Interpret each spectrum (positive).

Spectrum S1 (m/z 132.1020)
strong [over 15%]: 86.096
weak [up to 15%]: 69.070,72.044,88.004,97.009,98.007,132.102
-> Tentatively Leucine, CC(C)CC(N)C(=O)O or a related isomer (C6H13NO2, [M+H]+). Class: Carboxylic acids and derivatives. Estimated probability 0.68. Observed at 273 s.
Annotated peaks: m/z 132.102 precursor | m/z 86.096 C5H12N+ (CH2O2 lost) | m/z 72.044 C3H6NO+ (C3H8O lost)
Candidates for C6H13NO2 [M+H]+, with the chance of each: 0.68 Leucine, CC(C)CC(N)C(=O)O | 0.04 Isoleucine, CCC(C)C(N)C(=O)O | 0.28 other

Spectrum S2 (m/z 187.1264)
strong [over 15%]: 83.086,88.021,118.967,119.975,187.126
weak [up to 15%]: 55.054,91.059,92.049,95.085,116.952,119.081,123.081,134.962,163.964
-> Likely 3-cyclohexyl-1,1-dimethylthiourea, CN(C)C(=S)NC1CCCCC1 (C9H18N2S, [M+H]+). Estimated probability 0.72. Observed at 263 s.
Annotated peaks: m/z 187.126 precursor | m/z 95.085 C7H11+ (C2H8N2S lost) | m/z 92.049 C6H6N+ (C3H13NS lost) | m/z 88.021 C3H6NS+ (C6H13N lost) | m/z 83.086 C6H11+ (*C1CCCCC1) | m/z 55.054 C4H7+
Candidates for C9H18N2S [M+H]+, with the chance of each: 0.72 3-cyclohexyl-1,1-dimethylthiourea, CN(C)C(=S)NC1CCCCC1 | 0.28 other

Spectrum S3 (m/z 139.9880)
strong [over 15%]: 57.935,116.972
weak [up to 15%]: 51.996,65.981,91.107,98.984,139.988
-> Reads as inorganic or metal-containing ion. Estimated probability 0.80. Observed at 287 s.

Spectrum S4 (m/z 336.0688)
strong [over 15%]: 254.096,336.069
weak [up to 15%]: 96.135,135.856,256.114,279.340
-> Best ion formula, uncertain: C19H14NO3S+. This scan alone may not settle the call. Estimated probability 0.70. Observed at 254 s.
Annotated peaks: m/z 336.069 precursor | m/z 254.096 C19H12N+ (H2O3S lost)
Candidates for C19H13NO3S [M+H]+, with the chance of each: 0.24 3-benzo[b]quinolizin-5-ium-11-ylbenzenesulfonic acid, O=S(=O)([O-])c1cccc(-c2c3ccccc3c[n+]3ccccc23)c1 | 0.08 2-phenanthridin-6-ylbenzenesulfonic acid, O=S(=O)(O)c1ccccc1-c1nc2ccccc2c2ccccc12 | 0.68 other

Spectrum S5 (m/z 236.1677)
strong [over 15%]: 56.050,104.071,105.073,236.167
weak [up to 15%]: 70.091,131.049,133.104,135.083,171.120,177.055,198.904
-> Candidate ion formulas, none certain: C11H26NO2S+ (score 0.58, explains 65%). If right, neutral C11H25NO2S, [M+H]+. Under C11H26NO2S+: fragment formulas: 171.120 C10H19S+, 135.083 C6H15OS+, 133.104 C7H17S+, 104.071 C4H10NO2+, 56.050 C3H6N+. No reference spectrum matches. Observed at 280 s.

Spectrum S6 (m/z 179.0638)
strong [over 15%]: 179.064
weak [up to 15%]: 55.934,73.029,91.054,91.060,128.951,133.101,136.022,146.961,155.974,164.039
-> Ion C9H11N2S+, likely [M+H]+ of C9H10N2S; structure open. Observed at 260 s.

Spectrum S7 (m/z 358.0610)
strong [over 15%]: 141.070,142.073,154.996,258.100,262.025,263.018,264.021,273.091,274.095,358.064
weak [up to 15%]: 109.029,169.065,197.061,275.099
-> Reads as metal adduct ion. Estimated probability 0.66. Observed at 262 s.

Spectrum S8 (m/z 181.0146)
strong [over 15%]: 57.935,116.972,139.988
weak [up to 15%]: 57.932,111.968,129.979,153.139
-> Reads as inorganic or metal-containing ion. Estimated probability 0.80. Observed at 279 s.

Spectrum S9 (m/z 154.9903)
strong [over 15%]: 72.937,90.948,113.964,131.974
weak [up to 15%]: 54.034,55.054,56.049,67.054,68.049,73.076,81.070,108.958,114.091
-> Likely iron adduct ion: FeC4H7N2O+. Estimated probability 0.95. Observed at 258 s.

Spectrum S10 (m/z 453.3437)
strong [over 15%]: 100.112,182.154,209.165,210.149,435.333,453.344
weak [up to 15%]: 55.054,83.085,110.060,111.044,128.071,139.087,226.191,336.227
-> [M+H]+ of C24H44N4O4; best candidate, uncertain: O=C1CCCCC(=O)NCCCCCCNC(=O)CCCCC(=O)NCCCCCCN1. Class: Lactams. Estimated probability 0.63. Observed at 255 s.
Annotated peaks: m/z 453.344 precursor | m/z 435.333 C24H43N4O3+ (H2O lost) | m/z 226.191 C12H24N3O+ | m/z 210.149 C12H20NO2+ | m/z 209.165 C12H21N2O+ | m/z 182.154 C11H20NO+ | m/z 139.087 C7H11N2O+ | m/z 128.071 C6H10NO2+ | m/z 111.044 C6H7O2+ | m/z 110.060 C6H8NO+ | m/z 100.112 C6H14N+ | m/z 83.085 C6H11+ | m/z 55.054 C4H7+
Candidates for C24H44N4O4 [M+H]+, with the chance of each: 0.63 O=C1CCCCC(=O)NCCCCCCNC(=O)CCCCC(=O)NCCCCCCN1 | 0.03 O=C1CCCCCNC(=O)CCCCCNC(=O)CCCCCNC(=O)CCCCCN1 | 0.34 other

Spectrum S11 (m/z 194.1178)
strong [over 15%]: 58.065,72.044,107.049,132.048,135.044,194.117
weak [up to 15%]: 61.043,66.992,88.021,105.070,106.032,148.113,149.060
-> Ion C11H16NO2+, likely [M+H]+ of C11H15NO2; structure open. This scan alone may not settle the call. Estimated probability 0.86. Observed at 259 s.
Annotated peaks: m/z 194.117 precursor | m/z 149.060 C9H9O2+ (C2H7N lost) | m/z 148.113 C10H14N+ (CH2O2 lost) | m/z 135.044 C8H7O2+ (C3H9N lost) | m/z 107.049 C7H7O+ (C4H9NO lost) | m/z 72.044 C3H6NO+ | m/z 58.065 C3H8N+
Candidates for C11H15NO2 [M+H]+, with the chance of each: 0.15 2-phenyl-2-(propylamino)acetic acid, CCCNC(C(=O)O)c1ccccc1 | 0.85 other

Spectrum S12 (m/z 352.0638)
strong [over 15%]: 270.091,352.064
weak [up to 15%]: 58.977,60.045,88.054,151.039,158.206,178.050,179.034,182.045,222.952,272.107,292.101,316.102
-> Best ion formula, uncertain: C19H14NO4S+. This scan alone may not settle the call. Estimated probability 0.80. Observed at 258 s.
Annotated peaks: m/z 352.064 precursor | m/z 272.107 C19H14NO+ (SO3 lost) | m/z 270.091 C19H12NO+ (H2O3S lost) | m/z 182.045 C8H8NO4+ | m/z 179.034 C9H7O4+ | m/z 178.050 C9H8NO3+ | m/z 151.039 C8H7O3+
Candidates for C19H13NO4S [M+H]+, with the chance of each: 0.16 2-(3-iminoxanthen-9-yl)benzenesulfonic acid, N=c1ccc2c(-c3ccccc3S(=O)(=O)O)c3ccccc3oc-2c1 | 0.05 9-oxo-10-phenylacridine-1-sulfonic acid, O=c1c2ccccc2n(-c2ccccc2)c2cccc(S(=O)(=O)O)c12 | 0.79 other

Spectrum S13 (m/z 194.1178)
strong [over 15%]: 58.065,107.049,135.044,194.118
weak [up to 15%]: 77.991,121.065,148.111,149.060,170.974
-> [M]+ of C11H16NO2; best candidate, uncertain: (4-carboxyphenyl)methyl-trimethylazanium, C[N+](C)(C)Cc1ccc(C(=O)O)cc1. Estimated probability 0.57. Observed at 297 s.
Annotated peaks: m/z 194.118 precursor | m/z 149.060 C9H9O2+ (C2H7N lost) | m/z 135.044 C8H7O2+ (C3H9N lost) | m/z 107.049 C7H7O+ (C4H9NO lost) | m/z 58.065 C3H8N+
Candidates for C11H16NO2 [M]+, with the chance of each: 0.57 (4-carboxyphenyl)methyl-trimethylazanium, C[N+](C)(C)Cc1ccc(C(=O)O)cc1 | 0.06 (3-carboxyphenyl)methyl-trimethylazanium, C[N+](C)(C)Cc1cccc(C(=O)O)c1 | 0.37 other

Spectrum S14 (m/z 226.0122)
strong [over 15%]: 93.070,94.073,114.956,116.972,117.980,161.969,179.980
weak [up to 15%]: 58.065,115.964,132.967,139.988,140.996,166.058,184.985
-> Reads as inorganic or metal-containing ion. Estimated probability 0.80. Observed at 295 s.

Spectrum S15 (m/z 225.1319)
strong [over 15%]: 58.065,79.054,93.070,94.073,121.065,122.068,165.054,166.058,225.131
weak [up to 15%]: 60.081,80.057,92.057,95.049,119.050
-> Precursor loses C3H9N to 166.058. Fragments with one fitting formula: 121.065 C8H9O+, 95.049 C6H7O+, 93.070 C7H9+, 79.054 C6H7+, 60.081 C3H10N+, 58.065 C3H8N+. No formula scored well. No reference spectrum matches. Observed at 258 s.

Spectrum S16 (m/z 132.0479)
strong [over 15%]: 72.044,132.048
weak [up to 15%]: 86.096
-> Composition C5H10NOS+; not identified further. May be an in-source fragment. Estimated probability 0.91. Observed at 242 s.
Annotated peaks: m/z 132.048 precursor | m/z 72.044 C3H6NO+ (C2H4S lost)

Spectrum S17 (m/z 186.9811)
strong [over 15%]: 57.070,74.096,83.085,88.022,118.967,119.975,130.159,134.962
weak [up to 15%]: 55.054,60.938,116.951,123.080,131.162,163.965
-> Reads as inorganic or metal-containing ion. Estimated probability 0.80. Observed at 293 s.

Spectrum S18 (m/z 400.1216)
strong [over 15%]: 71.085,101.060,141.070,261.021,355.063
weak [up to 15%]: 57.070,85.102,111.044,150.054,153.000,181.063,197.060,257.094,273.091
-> Best ion formula, uncertain: C21H22NO5S+. This scan alone may not settle the call. Estimated probability 0.75. Observed at 263 s.
Annotated peaks: m/z 355.063 C19H15O5S+ (C2H7N lost) | m/z 273.091 C19H13O2+ | m/z 261.021 C13H9O4S+ | m/z 197.060 C13H9O2+ | m/z 153.000 C7H5O2S+ | m/z 150.054 C8H8NO2+ | m/z 141.070 C11H9+ | m/z 111.044 C6H7O2+ | m/z 101.060 C5H9O2+ | m/z 85.102 C6H13+ | m/z 71.085 C5H11+ | m/z 57.070 C4H9+

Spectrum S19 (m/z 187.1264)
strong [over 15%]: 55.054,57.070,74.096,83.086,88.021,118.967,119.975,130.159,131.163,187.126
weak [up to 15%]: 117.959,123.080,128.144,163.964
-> Composition C9H19N2S+; not identified further. This scan alone may not settle the call. Observed at 286 s.

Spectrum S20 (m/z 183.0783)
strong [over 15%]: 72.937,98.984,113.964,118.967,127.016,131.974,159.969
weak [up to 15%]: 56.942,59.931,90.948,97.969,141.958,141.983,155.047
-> Composition C6H16O4P+; not identified further. This scan alone may not settle the call. Some main peaks are unassigned, so the spectrum may be mixed. Observed at 287 s.

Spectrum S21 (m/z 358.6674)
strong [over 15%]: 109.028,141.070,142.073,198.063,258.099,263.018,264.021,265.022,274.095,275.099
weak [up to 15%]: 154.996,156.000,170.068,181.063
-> Fragments with one fitting formula: 141.070 C11H9+, 109.028 C6H5O2+. No formula scored well. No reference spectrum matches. Observed at 263 s.

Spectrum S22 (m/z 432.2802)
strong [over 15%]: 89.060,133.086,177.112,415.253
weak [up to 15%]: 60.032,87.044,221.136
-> Likely Nonaethylene glycol, OCCOCCOCCOCCOCCOCCOCCOCCOCCO (C18H38O10, [M+NH4]+). Class: Organooxygen compounds. Estimated probability 0.88. Observed at 238 s.
Annotated peaks: m/z 415.253 C18H39O10+ (NH3 lost) | m/z 177.112 C8H17O4+ (*CCOCCOCCOCCO) | m/z 133.086 C6H13O3+ (*CCOCCOCCO) | m/z 89.060 C4H9O2+ (*CCOCCO) | m/z 87.044 C4H7O2+
Candidates for C18H38O10 [M+NH4]+, with the chance of each: 0.88 Nonaethylene glycol, OCCOCCOCCOCCOCCOCCOCCOCCOCCO | 0.12 other

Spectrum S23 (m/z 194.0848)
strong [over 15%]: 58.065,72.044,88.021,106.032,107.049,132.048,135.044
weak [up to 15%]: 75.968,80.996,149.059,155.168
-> Ion C7H16NO3S+, likely [M+H]+ of C7H15NO3S; structure open. Estimated probability 0.92. Observed at 253 s.
Annotated peaks: m/z 132.048 C5H10NOS+ (C2H6O2 lost) | m/z 107.049 C7H7O+ (H9NO2S lost) | m/z 106.032 C3H8NOS+ (C4H8O2 lost) | m/z 88.021 C3H6NS+ | m/z 72.044 C3H6NO+ | m/z 58.065 C3H8N+
Candidates for C7H15NO3S [M+H]+, with the chance of each: 0.10 CN(C)C(=S)OCCOCCO (in silico) | 0.03 CC(OCCO)SC(=O)N(C)C (in silico) | 0.87 other

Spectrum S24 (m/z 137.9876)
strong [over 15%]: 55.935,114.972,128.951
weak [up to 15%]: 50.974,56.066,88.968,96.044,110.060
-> Reads as inorganic or metal-containing ion. Estimated probability 0.80. Observed at 242 s.

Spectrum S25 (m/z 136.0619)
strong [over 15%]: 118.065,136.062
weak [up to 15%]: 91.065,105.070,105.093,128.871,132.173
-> Best ion formula, uncertain: C5H6N5+. Observed at 275 s.

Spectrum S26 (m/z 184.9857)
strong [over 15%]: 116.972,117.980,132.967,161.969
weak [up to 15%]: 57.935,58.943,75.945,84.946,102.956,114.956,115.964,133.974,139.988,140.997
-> Reads as inorganic or metal-containing ion. Estimated probability 0.80. Observed at 271 s.

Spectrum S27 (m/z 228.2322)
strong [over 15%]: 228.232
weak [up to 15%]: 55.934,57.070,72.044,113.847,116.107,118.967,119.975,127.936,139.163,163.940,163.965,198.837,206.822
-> Reads as inorganic or metal-containing ion. Estimated probability 0.80. Observed at 259 s.

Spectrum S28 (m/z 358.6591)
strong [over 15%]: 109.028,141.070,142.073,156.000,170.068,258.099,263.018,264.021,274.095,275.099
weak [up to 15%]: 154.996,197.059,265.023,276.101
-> Fragments with one fitting formula: 141.070 C11H9+, 109.028 C6H5O2+. No formula scored well. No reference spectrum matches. Observed at 264 s.

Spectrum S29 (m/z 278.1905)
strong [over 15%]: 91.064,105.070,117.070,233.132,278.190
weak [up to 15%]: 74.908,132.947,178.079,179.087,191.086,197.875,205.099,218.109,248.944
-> Best ion formula, uncertain: C20H24N+. The call may need more than this one scan. Estimated probability 0.68. Observed at 253 s.
Annotated peaks: m/z 278.190 precursor | m/z 233.132 C18H17+ (C2H7N lost) | m/z 218.109 C17H14+• | m/z 191.086 C15H11+ (C5H13N lost) | m/z 117.070 C9H9+ | m/z 105.070 C8H9+

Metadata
MS platform: Q Exactive
Run type: blank
Data set: BAAT knockout mouse metabolome
MassIVE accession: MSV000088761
